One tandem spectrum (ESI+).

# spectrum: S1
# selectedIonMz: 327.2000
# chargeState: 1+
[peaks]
57.070 [20] C4H9+
59.050 [4] C3H7O+
73.029 [27] C3H5O2+
80.948 [3]
81.070 [4]
87.044 [4] C4H7O2+
89.060 [80] C4H9O2+
90.063 [3]
98.984 [4]
107.886 [2]
123.081 [3]
133.086 [48] C6H13O3+
172.203 [2]
175.015 [100]
177.112 [6] C8H17O4+
231.078 [52]
283.174 [14] C12H27O7+ loss of C2H4O
$$$$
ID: Ion formula C14H31O8+; adduct and structure open. Class: Organooxygen compounds. Observed at 3.0 min.

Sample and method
MS platform: Q Exactive
Run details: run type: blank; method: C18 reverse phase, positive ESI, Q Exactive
Keywords: SEED, untargeted metabolomics, fecal
MassIVE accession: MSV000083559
